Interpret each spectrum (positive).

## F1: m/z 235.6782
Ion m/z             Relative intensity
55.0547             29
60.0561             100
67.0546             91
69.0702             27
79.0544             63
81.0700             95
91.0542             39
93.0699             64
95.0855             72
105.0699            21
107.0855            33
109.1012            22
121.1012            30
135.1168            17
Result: Unassigned. tR 297 s.

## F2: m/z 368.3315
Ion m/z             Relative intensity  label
67.0546             83                  C5H7+
79.0544             82                  C6H7+
81.0701             100                 C6H9+
91.0543             96                  C7H7+
93.0699             90                  C7H9+
95.0855             79                  C7H11+
105.0699            78                  C8H9+
107.0855            45                  C8H11+
117.0699            40                  C9H9+
119.0855            56                  C9H11+
131.0855            70                  C10H11+
133.1011            39                  C10H13+
145.1012            47                  C11H13+
368.3311            80                  precursor
Result: Tentative composition C26H42N+. tR 289 s.
Possible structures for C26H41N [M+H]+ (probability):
- CCC=CCC=CCC=CCC=CCC=CCC=CCC=CCCCCN (in silico): 19%
- not listed: 81%

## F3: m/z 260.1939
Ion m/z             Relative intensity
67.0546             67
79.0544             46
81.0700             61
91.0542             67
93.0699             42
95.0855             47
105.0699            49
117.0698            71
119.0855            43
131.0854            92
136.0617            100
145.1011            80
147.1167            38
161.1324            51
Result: Not annotated. tR 294 s.

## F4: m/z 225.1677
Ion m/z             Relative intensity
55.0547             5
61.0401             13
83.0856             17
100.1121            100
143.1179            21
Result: Low-mass fragments fit 143.1179 C7H15N2O+, 100.1121 C6H14N+, 83.0856 C6H11+. tR 291 s.

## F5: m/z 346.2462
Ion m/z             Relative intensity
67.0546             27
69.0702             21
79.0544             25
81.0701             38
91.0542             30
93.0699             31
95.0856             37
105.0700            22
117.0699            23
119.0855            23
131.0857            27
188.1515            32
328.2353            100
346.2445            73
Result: Ion formula C22H33O3+; adduct and structure open. What was isolated is the M+1 isotope of that ion. tR 301 s.

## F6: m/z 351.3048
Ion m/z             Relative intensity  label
67.0546             19                  C5H7+
81.0700             24                  C6H9+
93.0699             20                  C7H9+
95.0855             23                  C7H11+
119.0855            17                  C9H11+
121.1011            22                  C9H13+
131.0854            21                  C10H11+
133.1011            17                  C10H13+
145.1011            19                  C11H13+
159.1168            20                  C12H15+
171.1167            16                  C13H15+
173.1325            22                  C13H17+
213.1637            27                  C16H21+
351.3047            100                 precursor
Result: Tentative composition C26H39+. tR 295 s.

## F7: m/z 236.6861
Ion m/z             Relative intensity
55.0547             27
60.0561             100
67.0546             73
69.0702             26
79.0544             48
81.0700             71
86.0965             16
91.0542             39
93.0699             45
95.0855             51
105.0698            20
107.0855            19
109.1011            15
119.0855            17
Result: Unknown. tR 308 s.

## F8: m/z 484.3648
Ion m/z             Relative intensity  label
57.0452             15                  C2H5N2+
67.0546             14                  C5H7+
74.0715             96
79.0545             13                  C6H7+
81.0700             13                  C6H9+
91.0543             14                  C7H7+
93.0700             13                  C7H9+
127.0615            29                  C4H7N4O+
340.2998            10                  C24H38N+
367.3109            100                 C25H39N2+
384.3372            50                  C25H42N3+
440.3746            43                  C27H46N5+ (loss of CO2)
449.3275            11                  C28H41N4O+ (loss of H2O + NH3)
466.3539            45                  C28H44N5O+ (loss of H2O)
Result: Tentative composition C28H46N5O2+. tR 305 s.

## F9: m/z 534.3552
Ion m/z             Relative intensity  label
86.0966             1
98.0965             27                  C6H12N+
104.1069            4                   C5H14NO+
116.1070            100                 C6H14NO+
184.0737            1
196.0732            7                   C6H15NO4P+
516.3439            13                  C27H51NO6P+ (loss of H2O)
534.3532            1                   precursor
Result: C27H53NO7P+; most likely C27H52NO7P as [M+H]+. No structure assigned. Likely class: Glycerophospholipids. tR 308 s.
Possible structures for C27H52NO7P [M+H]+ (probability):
- CCCCCCCCC=CCCCCCCCC(=O)OCC(O)COP(=O)([O-])OC1CC[N+](C)(C)C1 (in silico): 15%
- not listed: 85%

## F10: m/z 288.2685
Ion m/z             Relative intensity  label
67.0546             29                  C5H7+
81.0701             41                  C6H9+
91.0542             17                  C7H7+
93.0699             19                  C7H9+
95.0855             50                  C7H11+
105.0699            19                  C8H9+
109.1012            19                  C8H13+
131.0855            23                  C10H11+
133.1012            19                  C10H13+
145.1012            27                  C11H13+
159.1170            15                  C12H15+
252.2686            72
270.2791            44
288.2674            100                 precursor
Result: Ion formula C20H34N+; adduct and structure open. tR 293 s.

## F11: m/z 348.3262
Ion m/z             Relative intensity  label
55.0548             2
58.0656             15                  C3H8N+
67.0546             4                   C5H7+
79.0544             3                   C6H7+
81.0700             3                   C6H9+
91.0543             48                  C7H7+
93.0699             2                   C7H9+
95.0855             2                   C7H11+
105.0699            1
135.0666            3
238.2530            2
240.2683            3                   C16H34N+
256.2635            23                  C16H34NO+ (loss of C7H8)
348.3264            100                 precursor
Result: C23H42NO+; most likely C23H42NO as [M]+. No structure assigned. Likely class: Benzene and substituted derivatives. tR 313 s.
Possible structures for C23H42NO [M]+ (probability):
- CCCCCCCCCCCCC(O)C[N+](C)(C)Cc1ccccc1 (in silico): 8%
- CC(O)CCCCCCCCCCCC[N+](C)(C)Cc1ccccc1 (in silico): 3%
- not listed: 89%

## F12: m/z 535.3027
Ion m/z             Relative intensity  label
110.0716            2                   C5H8N3+
135.0442            3                   C8H7O2+
135.0665            18                  C6H7N4+
219.0989            2                   C9H11N6O+
232.1088            3                   C12H14N3O2+
257.1033            41                  C13H13N4O2+
312.1339            7                   C17H18N3O3+
326.1494            3                   C18H20N3O3+
341.1356            4                   C16H17N6O3+
367.1513            6                   C18H19N6O3+
381.1688            4
479.2787            3
517.2897            5
535.3031            100                 precursor
Result: Tentative composition C29H39N6O4+. tR 300 s.

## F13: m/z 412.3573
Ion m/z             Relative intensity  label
62.0605             13                  C2H8NO+
67.0546             19                  C5H7+
74.0603             10                  C3H8NO+
79.0544             21                  C6H7+
81.0700             22                  C6H9+
91.0542             18                  C7H7+
93.0699             17                  C7H9+
95.0855             14                  C7H11+
105.0699            12                  C8H9+
107.0855            8                   C8H11+
119.0855            9                   C9H11+
131.0854            7                   C10H11+
394.2644            10
412.3573            100                 precursor
Result: Tentative composition C28H46NO+. tR 294 s.

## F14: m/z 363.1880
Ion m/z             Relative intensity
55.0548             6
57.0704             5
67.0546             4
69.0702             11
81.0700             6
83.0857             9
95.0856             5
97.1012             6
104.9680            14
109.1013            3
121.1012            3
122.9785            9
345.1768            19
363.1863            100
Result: Precursor loses H2O to 345.1768. Low-mass fragments fit 121.1012 C9H13+, 109.1013 C8H13+, 97.1012 C7H13+, 95.0856 C7H11+, 83.0857 C6H11+, 81.0700 C6H9+, 69.0702 C5H9+, 67.0546 C5H7+. tR 288 s.

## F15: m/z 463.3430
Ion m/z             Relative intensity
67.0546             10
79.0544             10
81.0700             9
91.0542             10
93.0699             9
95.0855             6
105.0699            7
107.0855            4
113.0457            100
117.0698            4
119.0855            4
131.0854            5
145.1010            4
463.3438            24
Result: Formula candidates: C29H43N4O+ 0.57. Top candidate: [M+H]+ of C29H42N4O. Assuming C29H43N4O+: fragment formulas: 131.0854 C10H11+, 119.0855 C9H11+, 107.0855 C8H11+, 105.0699 C8H9+, 95.0855 C7H11+, 93.0699 C7H9+, 91.0542 C7H7+, 81.0700 C6H9+, 79.0544 C6H7+, 67.0546 C5H7+. tR 309 s.

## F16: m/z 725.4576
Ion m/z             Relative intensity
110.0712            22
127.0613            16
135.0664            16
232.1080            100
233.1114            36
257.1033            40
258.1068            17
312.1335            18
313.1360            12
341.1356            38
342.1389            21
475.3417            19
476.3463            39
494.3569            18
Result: Low-mass fragments fit 135.0664 C6H7N4+, 110.0712 C5H8N3+. tR 312 s.

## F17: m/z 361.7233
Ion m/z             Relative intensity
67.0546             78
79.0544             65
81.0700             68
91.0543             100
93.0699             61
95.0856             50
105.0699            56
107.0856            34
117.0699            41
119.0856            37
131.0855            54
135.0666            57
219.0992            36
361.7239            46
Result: Low-mass fragments fit 135.0666 C6H7N4+, 131.0855 C10H11+, 119.0856 C9H11+, 117.0699 C9H9+, 107.0856 C8H11+, 105.0699 C8H9+, 95.0856 C7H11+, 93.0699 C7H9+, 91.0543 C7H7+, 81.0700 C6H9+, 79.0544 C6H7+, 67.0546 C5H7+. tR 299 s.

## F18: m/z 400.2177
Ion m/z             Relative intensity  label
67.0545             5                   C5H7+
79.0544             4                   C6H7+
81.0701             8                   C6H9+
91.0545             5                   C7H7+
93.0699             4                   C7H9+
95.0856             5                   C7H11+
105.0700            5                   C8H9+
117.0698            3                   C9H9+
131.0853            5                   C10H11+
217.0830            5
218.0864            4
257.1039            3
382.2078            25                  C16H32NO9+ (loss of H2O)
400.2176            100                 precursor
Result: Tentative composition C16H34NO10+. The call may need more than this one scan. tR 308 s.

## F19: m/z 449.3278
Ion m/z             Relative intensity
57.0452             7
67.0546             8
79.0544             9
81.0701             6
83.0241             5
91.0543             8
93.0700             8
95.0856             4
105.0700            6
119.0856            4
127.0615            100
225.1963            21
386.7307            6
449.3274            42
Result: Formula candidates: C28H41N4O+ 0.36. Low-mass fragments fit 105.0700 C8H9+, 93.0700 C7H9+, 91.0543 C7H7+, 81.0701 C6H9+, 79.0544 C6H7+, 67.0546 C5H7+. tR 290 s.

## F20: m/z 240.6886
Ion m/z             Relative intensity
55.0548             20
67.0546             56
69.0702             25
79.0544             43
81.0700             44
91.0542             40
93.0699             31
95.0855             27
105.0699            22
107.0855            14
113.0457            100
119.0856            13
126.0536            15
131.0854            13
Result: No annotation. tR 306 s.

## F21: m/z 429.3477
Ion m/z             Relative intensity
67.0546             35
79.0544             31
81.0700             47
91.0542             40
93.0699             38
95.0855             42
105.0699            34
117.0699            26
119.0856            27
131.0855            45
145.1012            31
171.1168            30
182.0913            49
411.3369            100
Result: Precursor loses H2O to 411.3369. Low-mass fragments fit 171.1168 C13H15+, 145.1012 C11H13+, 131.0855 C10H11+, 119.0856 C9H11+, 117.0699 C9H9+, 105.0699 C8H9+, 95.0855 C7H11+, 93.0699 C7H9+, 91.0542 C7H7+, 81.0700 C6H9+, 79.0544 C6H7+, 67.0546 C5H7+. tR 300 s.

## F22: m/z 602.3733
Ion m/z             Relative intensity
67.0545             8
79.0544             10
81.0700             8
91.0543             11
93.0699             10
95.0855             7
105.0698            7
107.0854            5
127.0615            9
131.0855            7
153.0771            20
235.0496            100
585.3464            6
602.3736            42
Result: Low-mass fragments fit 153.0771 C6H9N4O+, 131.0855 C10H11+, 105.0698 C8H9+, 95.0855 C7H11+, 93.0699 C7H9+, 91.0543 C7H7+, 81.0700 C6H9+, 79.0544 C6H7+, 67.0545 C5H7+. tR 310 s.

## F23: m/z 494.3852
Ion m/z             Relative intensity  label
67.0546             11                  C5H7+
79.0545             11                  C6H7+
81.0700             10                  C6H9+
91.0542             10                  C7H7+
93.0699             11                  C7H9+
95.0855             7                   C7H11+
104.1071            6                   C5H14NO+
105.0700            7                   C8H9+
127.0615            100                 C4H7N4O+
131.0855            8                   C10H11+
383.3419            7                   C26H43N2+
424.3686            28                  C28H46N3+ (loss of C2H2N2O)
477.3587            13                  C30H45N4O+ (loss of NH3)
494.3853            70                  precursor
Result: Tentative composition C30H48N5O+. tR 311 s.

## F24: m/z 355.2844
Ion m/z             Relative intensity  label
55.0547             39                  C4H7+
67.0546             69                  C5H7+
71.0859             30                  C5H11+
79.0544             37                  C6H7+
81.0700             100                 C6H9+
83.0856             53                  C6H11+
93.0699             33                  C7H9+
95.0855             79                  C7H11+
97.1012             77                  C7H13+
107.0855            43                  C8H11+
109.1012            43                  C8H13+
121.1011            32                  C9H13+
125.0961            80                  C8H13O+
263.2370            51                  C18H31O+ (loss of C3H8O3)
Result: Probably MG 18:2, C21H38O4, as [M+H]+. tR 293 s.

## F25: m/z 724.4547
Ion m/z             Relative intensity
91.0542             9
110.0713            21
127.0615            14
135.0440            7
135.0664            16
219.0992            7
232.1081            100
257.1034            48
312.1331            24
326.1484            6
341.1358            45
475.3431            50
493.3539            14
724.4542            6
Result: Low-mass fragments fit 135.0664 C6H7N4+, 110.0713 C5H8N3+, 91.0542 C7H7+. tR 311 s.

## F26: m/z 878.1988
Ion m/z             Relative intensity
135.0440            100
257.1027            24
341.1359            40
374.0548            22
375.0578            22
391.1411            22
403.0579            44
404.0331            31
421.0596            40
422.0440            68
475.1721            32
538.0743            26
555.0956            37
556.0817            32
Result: Unassigned. tR 297 s.

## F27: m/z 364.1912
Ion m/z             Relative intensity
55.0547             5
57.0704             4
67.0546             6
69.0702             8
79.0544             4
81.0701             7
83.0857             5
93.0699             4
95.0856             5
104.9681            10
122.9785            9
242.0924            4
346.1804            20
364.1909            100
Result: Precursor loses H2O to 346.1804. Low-mass fragments fit 95.0856 C7H11+, 93.0699 C7H9+, 83.0857 C6H11+, 81.0701 C6H9+, 79.0544 C6H7+, 69.0702 C5H9+, 67.0546 C5H7+. tR 289 s.

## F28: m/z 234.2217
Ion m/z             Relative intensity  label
55.0548             14                  C4H7+
67.0546             31                  C5H7+
79.0544             27                  C6H7+
81.0700             28                  C6H9+
91.0542             22                  C7H7+
93.0699             24                  C7H9+
95.0855             20                  C7H11+
105.0699            14                  C8H9+
107.0855            13                  C8H11+
119.0856            9                   C9H11+
121.1012            16                  C9H13+
127.0614            100
135.1167            15                  C10H15+ (loss of C6H13N)
234.2216            31                  precursor
Result: Ion formula C16H28N+; adduct and structure open. tR 292 s.

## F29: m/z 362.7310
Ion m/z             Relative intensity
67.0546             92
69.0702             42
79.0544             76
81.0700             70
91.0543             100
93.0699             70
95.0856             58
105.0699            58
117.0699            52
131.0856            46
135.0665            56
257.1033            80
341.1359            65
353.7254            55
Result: Low-mass fragments fit 135.0665 C6H7N4+, 131.0856 C10H11+, 117.0699 C9H9+, 105.0699 C8H9+, 95.0856 C7H11+, 93.0699 C7H9+, 91.0543 C7H7+, 81.0700 C6H9+, 79.0544 C6H7+, 69.0702 C5H9+, 67.0546 C5H7+. tR 306 s.

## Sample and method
Source given for the study: environmental samples
MS platform: Q Exactive
This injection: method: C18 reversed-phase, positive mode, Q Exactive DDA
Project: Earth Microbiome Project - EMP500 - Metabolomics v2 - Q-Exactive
